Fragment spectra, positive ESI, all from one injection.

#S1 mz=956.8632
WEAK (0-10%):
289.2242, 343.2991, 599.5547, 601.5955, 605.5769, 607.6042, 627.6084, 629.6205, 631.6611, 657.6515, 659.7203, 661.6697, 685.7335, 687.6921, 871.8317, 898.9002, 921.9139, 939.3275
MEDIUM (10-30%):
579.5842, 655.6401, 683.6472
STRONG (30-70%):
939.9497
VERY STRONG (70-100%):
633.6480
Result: Best ion formula, uncertain: C61H114NO6+. Eluted at 29.3 min.

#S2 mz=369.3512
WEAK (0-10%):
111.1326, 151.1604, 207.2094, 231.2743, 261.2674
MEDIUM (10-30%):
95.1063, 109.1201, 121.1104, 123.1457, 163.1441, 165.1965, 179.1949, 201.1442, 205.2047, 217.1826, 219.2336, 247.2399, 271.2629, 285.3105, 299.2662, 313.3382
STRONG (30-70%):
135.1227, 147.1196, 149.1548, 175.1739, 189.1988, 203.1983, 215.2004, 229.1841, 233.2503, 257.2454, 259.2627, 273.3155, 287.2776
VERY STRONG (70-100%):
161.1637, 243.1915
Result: Ion formula C27H45+; adduct and structure open. This scan alone may not settle the call. Much of the strong signal is not assigned to this ion. Eluted at 29.4 min.

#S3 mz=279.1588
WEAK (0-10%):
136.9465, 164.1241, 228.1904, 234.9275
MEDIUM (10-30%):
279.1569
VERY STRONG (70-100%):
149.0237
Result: Likely formula C16H22O4 ([M+H]+, ion C16H23O4+). Eluted at 29.4 min.
Fragment ions: 279.1569: C16H23O4+ precursor; 149.0237: C8H5O3+
Candidates for C16H22O4 [M+H]+, with the chance of each: Dibutyl phthalate, CCCCOC(=O)c1ccccc1C(=O)OCCCC, p=0.27; Octyl hydrogen phthalate, CCCCCCCCOC(=O)c1ccccc1C(=O)O, p=0.08; Diisobutyl phthalate, CC(C)COC(=O)c1ccccc1C(=O)OCC(C)C, p=0.08; something else, p=0.57

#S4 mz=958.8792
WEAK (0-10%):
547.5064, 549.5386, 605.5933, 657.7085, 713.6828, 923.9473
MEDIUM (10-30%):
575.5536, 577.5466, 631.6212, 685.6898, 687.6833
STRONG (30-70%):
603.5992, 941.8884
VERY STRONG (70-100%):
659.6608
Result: Ion formula C61H116NO6+; adduct and structure open. This scan alone may not settle the call. Eluted at 29.4 min.

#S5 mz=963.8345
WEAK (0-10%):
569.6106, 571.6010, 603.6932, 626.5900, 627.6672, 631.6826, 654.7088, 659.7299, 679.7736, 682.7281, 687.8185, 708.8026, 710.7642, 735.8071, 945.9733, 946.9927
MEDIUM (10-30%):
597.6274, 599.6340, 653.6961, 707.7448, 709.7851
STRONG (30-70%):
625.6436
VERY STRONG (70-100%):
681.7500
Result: Best ion formula, uncertain: C61H112NaO6+. This scan alone may not settle the call. Eluted at 29.4 min.

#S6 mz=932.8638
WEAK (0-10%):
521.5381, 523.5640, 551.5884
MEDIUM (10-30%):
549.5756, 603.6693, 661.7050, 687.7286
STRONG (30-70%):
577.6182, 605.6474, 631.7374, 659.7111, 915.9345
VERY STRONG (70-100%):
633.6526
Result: Best ion formula, uncertain: C59H114NO6+. Eluted at 29.4 min.
Fragment ions: 633.6526: C43H85O2+

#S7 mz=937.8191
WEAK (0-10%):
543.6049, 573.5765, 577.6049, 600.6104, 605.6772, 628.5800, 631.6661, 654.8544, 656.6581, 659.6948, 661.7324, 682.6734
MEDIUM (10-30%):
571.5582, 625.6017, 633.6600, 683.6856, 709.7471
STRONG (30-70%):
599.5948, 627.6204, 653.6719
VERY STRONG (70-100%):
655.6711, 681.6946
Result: Likely formula C59H110O6 ([M+Na]+, ion C59H110NaO6+). This scan alone may not settle the call. Eluted at 29.5 min.
Fragment ions: 709.7471: C47H97O3+; 681.6946: C48H89O+; 655.6711: C44H88NaO+; 599.5948: C38H79O4+

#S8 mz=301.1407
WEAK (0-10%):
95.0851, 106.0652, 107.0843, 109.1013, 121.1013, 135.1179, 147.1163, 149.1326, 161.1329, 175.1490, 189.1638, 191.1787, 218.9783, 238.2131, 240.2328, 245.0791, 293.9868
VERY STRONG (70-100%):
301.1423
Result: [M+Na]+ of C16H22O4; a weak lead is Dibutyl phthalate, CCCCOC(=O)c1ccccc1C(=O)OCCCC or something close to it. Eluted at 29.5 min.
Fragment ions: 301.1423: C16H22NaO4+ precursor; 245.0791: C12H14NaO4+ (C4H8 lost); 189.1638: C14H21+; 175.1490: C13H19+; 161.1329: C12H17+; 149.1326: C11H17+; 147.1163: C11H15+; 135.1179: C10H15+; 121.1013: C9H13+; 109.1013: C8H13+; 95.0851: C7H11+
Candidates for C16H22O4 [M+Na]+, with the chance of each: Dibutyl phthalate, CCCCOC(=O)c1ccccc1C(=O)OCCCC, p=0.37; Dibutyl terephthalate, CCCCOC(=O)c1ccc(C(=O)OCCCC)cc1, p=0.05; Diisobutyl phthalate, CC(C)COC(=O)c1ccccc1C(=O)OCC(C)C, p=0.03; something else, p=0.55

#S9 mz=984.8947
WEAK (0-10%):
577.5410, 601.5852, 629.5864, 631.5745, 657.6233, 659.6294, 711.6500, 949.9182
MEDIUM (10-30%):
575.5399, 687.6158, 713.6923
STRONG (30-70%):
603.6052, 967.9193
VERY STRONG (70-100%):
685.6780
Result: Best ion formula, uncertain: C63H118NO6+. Eluted at 29.5 min.

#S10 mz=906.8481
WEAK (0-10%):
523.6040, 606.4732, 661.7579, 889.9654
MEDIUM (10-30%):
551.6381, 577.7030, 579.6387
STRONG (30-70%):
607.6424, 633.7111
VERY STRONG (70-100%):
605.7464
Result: Ion formula C57H112NO6+; adduct and structure open. This scan alone may not settle the call. Eluted at 29.5 min.

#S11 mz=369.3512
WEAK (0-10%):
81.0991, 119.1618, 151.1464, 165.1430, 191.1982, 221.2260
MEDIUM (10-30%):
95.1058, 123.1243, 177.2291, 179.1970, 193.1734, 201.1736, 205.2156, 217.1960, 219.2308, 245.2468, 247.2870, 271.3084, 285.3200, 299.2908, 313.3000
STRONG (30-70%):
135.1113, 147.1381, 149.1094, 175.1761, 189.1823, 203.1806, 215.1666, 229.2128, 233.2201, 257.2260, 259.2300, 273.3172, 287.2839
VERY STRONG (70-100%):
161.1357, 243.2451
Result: Ion formula C27H45+; adduct and structure open. This scan alone may not settle the call. Much of the strong signal is not assigned to this ion. Eluted at 29.5 min.

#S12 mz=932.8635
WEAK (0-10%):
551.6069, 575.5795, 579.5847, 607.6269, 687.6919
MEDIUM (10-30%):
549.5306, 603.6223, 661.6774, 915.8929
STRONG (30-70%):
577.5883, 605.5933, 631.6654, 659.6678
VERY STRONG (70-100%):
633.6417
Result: Best ion formula, uncertain: C59H114NO6+. Eluted at 29.6 min.
Fragment ions: 659.6678: C45H87O2+; 575.5795: C39H75O2+

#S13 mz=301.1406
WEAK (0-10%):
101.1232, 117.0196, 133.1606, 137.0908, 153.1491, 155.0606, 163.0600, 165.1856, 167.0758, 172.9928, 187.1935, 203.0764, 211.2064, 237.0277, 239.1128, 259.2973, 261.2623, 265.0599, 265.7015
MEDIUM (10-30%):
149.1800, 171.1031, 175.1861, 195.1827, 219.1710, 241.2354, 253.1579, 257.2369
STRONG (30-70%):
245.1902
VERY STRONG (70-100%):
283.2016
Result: Best ion formula, uncertain: C16H22NaO4+. This scan alone may not settle the call. Much of the strong signal is not assigned to this ion. Eluted at 29.6 min.

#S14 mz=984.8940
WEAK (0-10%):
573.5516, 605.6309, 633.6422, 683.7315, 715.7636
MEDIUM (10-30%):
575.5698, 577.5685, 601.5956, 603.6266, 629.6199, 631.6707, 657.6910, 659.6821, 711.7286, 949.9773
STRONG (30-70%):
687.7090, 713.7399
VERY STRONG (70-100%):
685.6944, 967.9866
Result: Best ion formula, uncertain: C63H118NO6+. Eluted at 29.6 min.

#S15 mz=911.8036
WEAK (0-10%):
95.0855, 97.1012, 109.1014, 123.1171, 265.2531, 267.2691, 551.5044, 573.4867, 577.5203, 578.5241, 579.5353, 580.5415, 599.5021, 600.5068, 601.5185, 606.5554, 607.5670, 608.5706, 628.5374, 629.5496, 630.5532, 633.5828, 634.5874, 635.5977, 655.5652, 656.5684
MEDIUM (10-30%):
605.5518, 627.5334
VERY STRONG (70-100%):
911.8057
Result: Likely formula C57H108O6 ([M+Na]+, ion C57H108NaO6+). Eluted at 29.6 min.
Fragment ions: 911.8057: C57H108NaO6+ precursor; 655.5652: C41H76NaO4+; 627.5334: C39H72NaO4+; 605.5518: C39H73O4+; 599.5021: C37H68NaO4+; 577.5203: C37H69O4+; 551.5044: C35H67O4+; 267.2691: C18H35O+; 265.2531: C18H33O+; 123.1171: C9H15+; 109.1014: C8H13+; 97.1012: C7H13+; 95.0855: C7H11+

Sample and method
Organism: Homo sapiens
Instrument: LTQ Orbitrap Velos
Extract: chloroform/methanol lipid phase (MPLEx)
Material: hepatocarcinoma cell line cells
Method: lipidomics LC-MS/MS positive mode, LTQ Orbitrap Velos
Treatment: mock infection (no virus)
Time: 24 h
Data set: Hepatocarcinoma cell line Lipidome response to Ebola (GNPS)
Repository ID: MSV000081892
